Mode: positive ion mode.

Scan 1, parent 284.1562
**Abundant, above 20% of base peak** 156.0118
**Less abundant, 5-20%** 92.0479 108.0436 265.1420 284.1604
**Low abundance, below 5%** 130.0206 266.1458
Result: Formula candidates: C17H19FN3+ 0.77. The first would be C17H18FN3 as [M+H]+. RT = 4.4 min

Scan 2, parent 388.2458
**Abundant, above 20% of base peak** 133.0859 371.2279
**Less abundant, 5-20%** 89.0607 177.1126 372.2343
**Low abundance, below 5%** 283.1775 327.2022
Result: Tentative composition C18H34N3O6+. This spectrum alone may not be enough to confirm it. Some main peaks are unassigned, so the spectrum may be mixed. RT = 7.3 min

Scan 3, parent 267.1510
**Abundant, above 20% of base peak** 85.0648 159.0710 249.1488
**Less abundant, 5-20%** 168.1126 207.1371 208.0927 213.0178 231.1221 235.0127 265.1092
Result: Small ions: 85.0648 C5H9O+. RT = 6.3 min

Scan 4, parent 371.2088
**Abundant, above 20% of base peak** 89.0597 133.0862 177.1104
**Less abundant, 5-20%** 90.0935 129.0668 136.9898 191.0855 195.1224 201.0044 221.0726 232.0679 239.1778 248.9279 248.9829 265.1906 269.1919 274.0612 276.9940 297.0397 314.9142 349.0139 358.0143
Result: Small ions: 133.0862 C6H13O3+, 89.0597 C4H9O2+. RT = 7.4 min

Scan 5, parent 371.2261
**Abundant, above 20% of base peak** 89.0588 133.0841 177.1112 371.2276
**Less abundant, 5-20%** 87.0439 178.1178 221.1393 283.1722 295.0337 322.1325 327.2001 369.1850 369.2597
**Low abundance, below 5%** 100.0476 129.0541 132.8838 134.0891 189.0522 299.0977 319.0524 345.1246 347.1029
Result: Small ions: 89.0588 C4H9O2+, 87.0439 C4H7O2+. RT = 6.8 min

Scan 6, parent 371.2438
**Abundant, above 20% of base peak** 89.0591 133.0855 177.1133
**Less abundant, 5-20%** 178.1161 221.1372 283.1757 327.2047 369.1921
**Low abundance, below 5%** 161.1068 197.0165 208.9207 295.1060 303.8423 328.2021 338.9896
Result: Small ions: 133.0855 C6H13O3+, 89.0591 C4H9O2+. RT = 7.5 min

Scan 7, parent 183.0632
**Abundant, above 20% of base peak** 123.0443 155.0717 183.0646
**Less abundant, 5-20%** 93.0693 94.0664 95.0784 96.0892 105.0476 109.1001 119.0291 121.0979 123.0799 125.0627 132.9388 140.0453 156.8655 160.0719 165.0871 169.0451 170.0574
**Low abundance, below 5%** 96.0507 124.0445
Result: Small ions: 140.0453 C5H6N3O2+, 93.0693 C7H9+. RT = 4.0 min

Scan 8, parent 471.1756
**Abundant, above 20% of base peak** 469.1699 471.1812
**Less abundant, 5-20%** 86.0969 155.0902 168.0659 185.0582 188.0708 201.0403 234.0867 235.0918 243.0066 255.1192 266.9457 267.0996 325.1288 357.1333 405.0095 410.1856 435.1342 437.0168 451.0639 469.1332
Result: Small ions: 168.0659 C8H10NO3+, 86.0969 C5H12N+. RT = 5.9 min

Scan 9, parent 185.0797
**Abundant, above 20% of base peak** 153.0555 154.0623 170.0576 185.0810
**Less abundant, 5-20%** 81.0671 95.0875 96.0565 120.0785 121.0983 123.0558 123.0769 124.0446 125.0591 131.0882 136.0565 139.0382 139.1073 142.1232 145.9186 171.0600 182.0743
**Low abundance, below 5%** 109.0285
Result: Mass differences fit C2H6O to 139.0382, C2H4O2 to 125.0591. Small ions: 109.0285 C6H5O2+. RT = 4.2 min

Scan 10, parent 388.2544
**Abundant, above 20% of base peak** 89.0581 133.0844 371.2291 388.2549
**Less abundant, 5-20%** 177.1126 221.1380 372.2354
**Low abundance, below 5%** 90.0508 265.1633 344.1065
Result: Tentative composition C16H38NO9+. This spectrum alone may not be enough to confirm it. RT = 6.7 min

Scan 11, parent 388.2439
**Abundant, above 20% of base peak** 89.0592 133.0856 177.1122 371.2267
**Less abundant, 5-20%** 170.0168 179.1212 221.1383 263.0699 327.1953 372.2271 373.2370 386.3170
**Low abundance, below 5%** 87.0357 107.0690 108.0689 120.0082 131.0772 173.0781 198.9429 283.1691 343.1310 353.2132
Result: Small ions: 133.0856 C6H13O3+, 89.0592 C4H9O2+. RT = 6.7 min

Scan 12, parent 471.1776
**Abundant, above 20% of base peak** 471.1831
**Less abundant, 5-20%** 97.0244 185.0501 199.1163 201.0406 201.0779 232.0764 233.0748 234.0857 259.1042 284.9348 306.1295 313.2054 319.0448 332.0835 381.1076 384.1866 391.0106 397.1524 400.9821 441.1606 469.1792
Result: Not annotated. RT = 6.7 min

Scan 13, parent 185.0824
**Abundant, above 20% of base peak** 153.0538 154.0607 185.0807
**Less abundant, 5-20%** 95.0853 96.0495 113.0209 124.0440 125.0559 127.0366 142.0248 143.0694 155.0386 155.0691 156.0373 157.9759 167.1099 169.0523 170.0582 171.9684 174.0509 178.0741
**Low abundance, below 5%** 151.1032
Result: Small ions: 95.0853 C7H11+. RT = 4.2 min

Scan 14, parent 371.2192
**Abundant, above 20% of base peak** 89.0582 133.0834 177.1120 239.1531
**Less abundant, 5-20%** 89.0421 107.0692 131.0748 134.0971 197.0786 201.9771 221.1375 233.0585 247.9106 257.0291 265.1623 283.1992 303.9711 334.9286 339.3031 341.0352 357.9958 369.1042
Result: Tentative composition C21H32NaO4+. This ion alone may not settle the call. Some main peaks are unassigned, so the spectrum may be mixed. RT = 6.8 min

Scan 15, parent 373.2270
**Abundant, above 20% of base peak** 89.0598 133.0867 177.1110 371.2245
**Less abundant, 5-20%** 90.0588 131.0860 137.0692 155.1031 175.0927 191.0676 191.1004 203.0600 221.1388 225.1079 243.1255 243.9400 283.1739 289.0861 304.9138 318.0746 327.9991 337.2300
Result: Small ions: 131.0860 C10H11+, 89.0598 C4H9O2+. RT = 7.1 min
